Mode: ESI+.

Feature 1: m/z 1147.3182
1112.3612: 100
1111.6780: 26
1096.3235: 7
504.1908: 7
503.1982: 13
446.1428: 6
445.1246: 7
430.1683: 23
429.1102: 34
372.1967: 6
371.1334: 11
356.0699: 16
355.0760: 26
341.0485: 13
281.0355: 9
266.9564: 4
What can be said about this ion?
Best ion formula, uncertain: C54H60NaO26+. Retention 57.9 min.
Fragment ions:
341.0485 C14H13O10+
355.0760 C17H16NaO7+
356.0699 C13H17NaO10+•
371.1334 C17H23O9+
429.1102 C29H17O4+
503.1982 C37H27O2+

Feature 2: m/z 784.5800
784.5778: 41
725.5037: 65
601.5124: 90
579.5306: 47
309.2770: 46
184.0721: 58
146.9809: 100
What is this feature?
Best ion formula, uncertain: C42H84NNaO8P+. Likely class: Glycerophospholipids. Retention 58.1 min.
Fragment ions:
146.9809 C2H5NaO4P+
309.2770 C20H37O2+
601.5124 C37H70NaO4+
725.5037 C39H75NaO8P+ loss of C3H9N
784.5778 C42H84NNaO8P+ precursor

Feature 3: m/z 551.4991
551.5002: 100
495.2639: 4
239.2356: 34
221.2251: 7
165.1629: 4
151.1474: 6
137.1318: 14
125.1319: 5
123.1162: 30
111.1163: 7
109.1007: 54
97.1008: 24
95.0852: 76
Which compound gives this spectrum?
Ion formula C35H67O4+; adduct and structure open. Likely class: Glycerolipids. Retention 58.3 min.
Fragment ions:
95.0852 C7H11+
97.1008 C7H13+
109.1007 C8H13+
111.1163 C8H15+
123.1162 C9H15+
125.1319 C9H17+
137.1318 C10H17+
151.1474 C11H19+
165.1629 C12H21+
221.2251 C16H29+
239.2356 C16H31O+
551.5002 C35H67O4+ precursor

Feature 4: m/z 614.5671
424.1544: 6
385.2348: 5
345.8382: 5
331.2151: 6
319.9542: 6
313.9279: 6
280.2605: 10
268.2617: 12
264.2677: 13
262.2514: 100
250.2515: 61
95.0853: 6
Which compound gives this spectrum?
Probably Cer 37:0;O4, C37H75NO5, as [M+H]+. This scan alone may not settle the call. Retention 58.4 min.
Fragment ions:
95.0853 C7H11+
250.2515 C17H32N+
262.2514 C18H32N+
264.2677 C18H34N+
268.2617 C17H34NO+

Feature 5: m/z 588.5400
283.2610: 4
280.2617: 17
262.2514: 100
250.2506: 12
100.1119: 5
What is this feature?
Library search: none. Candidate ion formulas, none certain: C37H70N3O2+ 0.13. Low-mass fragments fit 100.1119 C6H14N+. Retention 58.4 min.

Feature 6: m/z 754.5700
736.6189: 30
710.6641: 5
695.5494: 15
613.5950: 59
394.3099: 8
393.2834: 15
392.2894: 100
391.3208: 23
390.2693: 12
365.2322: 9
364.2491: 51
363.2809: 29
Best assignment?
Best ion formula, uncertain: C43H81NO7P+. Likely class: Glycerophospholipids. Retention 58.5 min.
Fragment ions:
392.2894 C20H43NO4P+
394.3099 C27H40NO+

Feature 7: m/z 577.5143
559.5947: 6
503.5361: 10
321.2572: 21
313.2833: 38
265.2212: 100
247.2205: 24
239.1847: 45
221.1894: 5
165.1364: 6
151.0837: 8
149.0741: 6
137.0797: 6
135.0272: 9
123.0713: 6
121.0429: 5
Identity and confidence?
Ion formula C37H69O4+; adduct and structure open. This scan alone may not settle the call. Some main peaks are unassigned, so the spectrum may be mixed. Retention 58.6 min.

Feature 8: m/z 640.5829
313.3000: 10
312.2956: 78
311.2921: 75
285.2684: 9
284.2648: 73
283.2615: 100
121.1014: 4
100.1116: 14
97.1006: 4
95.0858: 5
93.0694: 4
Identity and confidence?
Best ion formula, uncertain: C39H78NO5+. Retention 58.6 min.
Fragment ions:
93.0694 C7H9+
95.0858 C7H11+
97.1006 C7H13+
121.1014 C9H13+
283.2615 C18H35O2+
311.2921 C20H39O2+

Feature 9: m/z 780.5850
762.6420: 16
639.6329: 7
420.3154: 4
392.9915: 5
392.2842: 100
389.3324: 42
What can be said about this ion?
Best ion formula, uncertain: C45H83NO7P+. Retention 58.8 min.

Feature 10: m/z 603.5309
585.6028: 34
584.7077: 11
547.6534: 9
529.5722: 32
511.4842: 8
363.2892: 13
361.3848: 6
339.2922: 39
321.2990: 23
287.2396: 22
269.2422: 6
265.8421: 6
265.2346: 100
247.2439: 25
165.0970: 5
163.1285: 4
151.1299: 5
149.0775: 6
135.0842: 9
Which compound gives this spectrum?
Best ion formula, uncertain: C39H71O4+. Retention 58.9 min.

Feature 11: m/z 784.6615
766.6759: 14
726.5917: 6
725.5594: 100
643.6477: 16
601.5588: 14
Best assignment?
Ion formula C46H90NO8+; adduct and structure open. This scan alone may not settle the call. Some main peaks are unassigned, so the spectrum may be mixed. Retention 59.1 min.

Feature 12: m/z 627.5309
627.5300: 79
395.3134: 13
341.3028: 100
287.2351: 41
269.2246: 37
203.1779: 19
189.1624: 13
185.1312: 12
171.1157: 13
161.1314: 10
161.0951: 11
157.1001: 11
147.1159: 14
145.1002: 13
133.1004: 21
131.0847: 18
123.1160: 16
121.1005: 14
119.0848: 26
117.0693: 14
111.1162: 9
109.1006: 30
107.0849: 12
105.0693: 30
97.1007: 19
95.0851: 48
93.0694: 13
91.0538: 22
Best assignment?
Best ion formula, uncertain: C41H71O4+. Retention 59.2 min.
Fragment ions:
91.0538 C7H7+
93.0694 C7H9+
95.0851 C7H11+
97.1007 C7H13+
105.0693 C8H9+
107.0849 C8H11+
109.1006 C8H13+
111.1162 C8H15+
117.0693 C9H9+
119.0848 C9H11+
121.1005 C9H13+
123.1160 C9H15+
131.0847 C10H11+
133.1004 C10H13+
145.1002 C11H13+
147.1159 C11H15+
157.1001 C12H13+
161.0951 C11H13O+
161.1314 C12H17+
171.1157 C13H15+
185.1312 C14H17+
189.1624 C14H21+
203.1779 C15H23+
269.2246 C20H29+
287.2351 C20H31O+
341.3028 C21H41O3+
395.3134 C24H43O4+
627.5300 C41H71O4+ precursor

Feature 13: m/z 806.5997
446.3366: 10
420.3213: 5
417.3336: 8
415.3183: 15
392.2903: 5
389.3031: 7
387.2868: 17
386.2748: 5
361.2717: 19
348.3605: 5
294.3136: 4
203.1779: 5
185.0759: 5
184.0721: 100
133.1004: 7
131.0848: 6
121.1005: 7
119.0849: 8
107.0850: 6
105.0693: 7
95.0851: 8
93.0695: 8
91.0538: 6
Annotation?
Best ion formula, uncertain: C47H85NO7P+. Retention 59.3 min.
Fragment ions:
91.0538 C7H7+
93.0695 C7H9+
95.0851 C7H11+
105.0693 C8H9+
107.0850 C8H11+
119.0849 C9H11+
121.1005 C9H13+
131.0848 C10H11+
133.1004 C10H13+
184.0721 C5H15NO4P+
203.1779 C15H23+
294.3136 C20H40N+
348.3605 C24H46N+
361.2717 C23H37O3+
387.2868 C25H39O3+
389.3031 C25H41O3+
392.2903 C20H43NO4P+
415.3183 C27H43O3+
417.3336 C27H45O3+
420.3213 C22H47NO4P+
446.3366 C24H49NO4P+

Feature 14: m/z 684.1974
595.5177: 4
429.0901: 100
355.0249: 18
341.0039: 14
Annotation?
Likely siloxane background ion. This scan alone may not settle the call. Retention 59.6 min.

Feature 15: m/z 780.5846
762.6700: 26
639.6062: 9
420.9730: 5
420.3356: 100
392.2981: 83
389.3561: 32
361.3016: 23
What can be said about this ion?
Best ion formula, uncertain: C45H83NO7P+. This scan alone may not settle the call. Retention 59.8 min.

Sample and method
Organism: Mus musculus
MS platform: LTQ Orbitrap Velos
This injection: method: lipidomics LC-MS/MS positive mode, LTQ Orbitrap Velos; time: 1 days; material: lung
Dataset: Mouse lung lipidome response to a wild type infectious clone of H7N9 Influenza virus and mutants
Tags: omics, lipidomics, H7N9
